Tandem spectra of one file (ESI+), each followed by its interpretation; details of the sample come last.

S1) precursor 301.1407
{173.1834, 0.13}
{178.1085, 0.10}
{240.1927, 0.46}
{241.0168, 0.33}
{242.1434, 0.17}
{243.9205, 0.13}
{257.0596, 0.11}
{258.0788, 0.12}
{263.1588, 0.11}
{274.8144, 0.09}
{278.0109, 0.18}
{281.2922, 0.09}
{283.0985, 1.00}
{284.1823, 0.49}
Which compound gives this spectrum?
Ion formula C16H22NaO4+; adduct and structure open. This ion alone may not settle the call. Some main peaks are unassigned, so the spectrum may be mixed. RT = 256 s

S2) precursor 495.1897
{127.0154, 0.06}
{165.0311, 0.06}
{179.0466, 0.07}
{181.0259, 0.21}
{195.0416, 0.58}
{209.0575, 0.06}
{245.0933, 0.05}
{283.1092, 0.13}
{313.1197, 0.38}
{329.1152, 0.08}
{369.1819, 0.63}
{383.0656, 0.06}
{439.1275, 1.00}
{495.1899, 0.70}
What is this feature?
Tentative formulas, best first: C21H37O9P2+, score 0.82. Top candidate: [M+H]+ of C21H36O9P2. Under C21H37O9P2+: main product ions: 439.1275 C17H29O9P2+, 383.0656 C13H21O9P2+, 369.1819 C19H30O5P+, 329.1152 C15H22O6P+, 313.1197 C15H22O5P+, 283.1092 C14H20O4P+, 245.0933 C11H18O4P+, 209.0575 C7H14O5P+, 195.0416 C6H12O5P+, 181.0259 C5H10O5P+, 179.0466 C6H12O4P+, 165.0311 C5H10O4P+, 127.0154 C2H8O4P+. Neutral losses: C4H8 to 439.1275. RT = 262 s

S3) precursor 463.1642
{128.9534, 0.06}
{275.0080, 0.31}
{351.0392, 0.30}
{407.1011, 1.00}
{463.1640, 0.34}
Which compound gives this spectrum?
Tentative formulas, best first: C29H23N2O4+, score 0.55; C17H33N2NaO7PS+, score 0.08. Top candidate: [M+H]+ of C29H22N2O4. RT = 269 s

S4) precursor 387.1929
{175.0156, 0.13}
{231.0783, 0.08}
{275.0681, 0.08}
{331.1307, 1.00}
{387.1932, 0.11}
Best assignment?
Tentative formulas, best first: C19H32O6P+, score 0.12. Neutral losses: C4H8 to 331.1307. RT = 274 s

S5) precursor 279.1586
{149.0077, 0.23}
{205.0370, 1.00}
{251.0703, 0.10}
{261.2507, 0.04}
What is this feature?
Ion formula C16H23O4+; adduct and structure open. A better scan would help confirm this. Some main peaks are unassigned, so the spectrum may be mixed. RT = 279 s

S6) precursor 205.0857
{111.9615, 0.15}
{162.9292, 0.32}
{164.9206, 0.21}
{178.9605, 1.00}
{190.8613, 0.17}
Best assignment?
Reads as inorganic or metal-containing ion. A better scan would help confirm this. Estimated probability 0.78. RT = 280 s

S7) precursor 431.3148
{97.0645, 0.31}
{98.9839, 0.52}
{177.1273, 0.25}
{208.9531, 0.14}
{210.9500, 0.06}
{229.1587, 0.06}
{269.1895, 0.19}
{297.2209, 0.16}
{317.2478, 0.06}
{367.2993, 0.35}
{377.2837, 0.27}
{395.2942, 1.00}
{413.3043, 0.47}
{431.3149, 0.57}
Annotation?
[M+H]+ of C27H42O4, probably CC(CCCC(C)C1CCC2C3C(O)CC4=CC(=O)CCC4(C)C3CCC12C)C(=O)O. Likely class: Steroids and steroid derivatives. Estimated probability 0.86. RT = 281 s.
Assigned peaks: 97.0645 C6H9O+; 177.1273 C12H17O+; 229.1587 C16H21O+; 269.1895 C19H25O+ loss of C8H18O3; 297.2209 C21H29O+ loss of C6H14O3; 317.2478 C21H33O2+ (*C(C)C1CCC2C3C(O)CC4=CC(=O)CCC4(C)C3CCC12C); 367.2993 C26H39O+ loss of CH2O2 + H2O; 377.2837 C27H37O+ loss of 3 H2O; 395.2942 C27H39O2+ loss of 2 H2O; 413.3043 C27H41O3+ loss of H2O; 431.3149 precursor
Structure candidates for C27H42O4 [M+H]+, most likely first: CC(CCCC(C)C1CCC2C3C(O)CC4=CC(=O)CCC4(C)C3CCC12C)C(=O)O 0.86; CC(CCCC(C)C1C(O)CC2C3CC=C4CC(=O)CCC4(C)C3CCC21C)C(=O)O 0.03; other 0.11

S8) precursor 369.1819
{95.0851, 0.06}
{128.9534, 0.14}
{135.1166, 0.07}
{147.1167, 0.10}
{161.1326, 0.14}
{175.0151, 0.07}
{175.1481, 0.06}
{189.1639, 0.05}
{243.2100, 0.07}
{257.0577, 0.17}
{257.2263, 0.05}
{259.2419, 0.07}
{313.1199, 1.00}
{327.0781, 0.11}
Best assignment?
Tentative composition C21H25N2O4+. RT = 294 s

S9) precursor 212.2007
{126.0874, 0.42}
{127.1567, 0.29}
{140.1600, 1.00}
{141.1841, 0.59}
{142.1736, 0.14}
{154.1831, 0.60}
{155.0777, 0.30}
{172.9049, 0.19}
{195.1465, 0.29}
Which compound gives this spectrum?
Tentative composition C13H26NO+. Some main peaks are unassigned, so the spectrum may be mixed. RT = 296 s

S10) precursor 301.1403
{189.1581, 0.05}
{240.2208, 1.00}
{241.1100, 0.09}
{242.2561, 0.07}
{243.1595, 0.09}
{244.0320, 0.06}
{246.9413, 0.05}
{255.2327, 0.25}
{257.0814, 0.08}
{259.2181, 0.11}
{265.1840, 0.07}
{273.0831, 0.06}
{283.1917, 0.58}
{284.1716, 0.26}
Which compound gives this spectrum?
Ion formula C16H22NaO4+; adduct and structure open. This ion alone may not settle the call. Some main peaks are unassigned, so the spectrum may be mixed. RT = 302 s

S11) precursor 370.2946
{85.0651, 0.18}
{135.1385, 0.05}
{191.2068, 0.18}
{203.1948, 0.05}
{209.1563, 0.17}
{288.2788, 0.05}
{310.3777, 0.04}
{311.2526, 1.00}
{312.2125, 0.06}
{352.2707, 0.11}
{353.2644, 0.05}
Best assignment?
Tentative composition C21H40NO4+. Some main peaks are unassigned, so the spectrum may be mixed. RT = 308 s

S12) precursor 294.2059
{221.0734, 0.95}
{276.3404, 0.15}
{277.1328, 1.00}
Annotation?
Tentative composition C17H28NO3+. A better scan would help confirm this. Some main peaks are unassigned, so the spectrum may be mixed. RT = 309 s

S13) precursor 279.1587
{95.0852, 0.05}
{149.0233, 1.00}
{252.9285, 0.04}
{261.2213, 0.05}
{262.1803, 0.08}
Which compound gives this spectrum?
C16H23O4+; most likely C16H22O4 as [M+H]+. No structure assigned. Likely class: Benzene and substituted derivatives. Estimated probability 0.95. RT = 317 s.
Assigned peaks: 95.0852 C7H11+ loss of C9H12O4; 149.0233 C8H5O3+ loss of C8H18O
Structure candidates for C16H22O4 [M+H]+, most likely first: Dibutyl phthalate, CCCCOC(=O)c1ccccc1C(=O)OCCCC 0.30; Diisobutyl phthalate, CC(C)COC(=O)c1ccccc1C(=O)OCC(C)C 0.07; MEHP, CCCCC(CC)COC(=O)c1ccccc1C(=O)O 0.05; other 0.58

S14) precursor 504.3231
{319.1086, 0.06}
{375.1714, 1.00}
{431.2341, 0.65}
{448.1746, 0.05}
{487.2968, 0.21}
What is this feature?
Tentative composition C29H47NO4P+. Estimated probability 0.59. RT = 325 s.
Assigned peaks: 319.1086 C17H20O4P+ loss of C12H27N; 375.1714 C21H28O4P+ loss of C8H19N; 431.2341 C25H36O4P+ loss of C4H11N; 487.2968 C29H44O4P+ loss of NH3
Structure candidates for C29H43O4P [M+NH4]+, most likely first: CC(C)(C)c1cc2c(c(C(C)(C)C)c1)OP(=O)(O)Oc1c(cc(C(C)(C)C)cc1C(C)(C)C)C2 0.47; other 0.53

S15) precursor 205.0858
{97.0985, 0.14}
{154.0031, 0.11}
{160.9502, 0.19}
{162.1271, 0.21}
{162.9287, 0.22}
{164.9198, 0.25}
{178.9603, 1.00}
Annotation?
Reads as inorganic or metal-containing ion. Estimated probability 0.80. RT = 333 s

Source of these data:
Species: Homo sapiens
MS platform: LTQ Velos ETD
Clinical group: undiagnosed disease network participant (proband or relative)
Method: LC-MS/MS lipidomics, positive mode
Material: blood plasma
Title: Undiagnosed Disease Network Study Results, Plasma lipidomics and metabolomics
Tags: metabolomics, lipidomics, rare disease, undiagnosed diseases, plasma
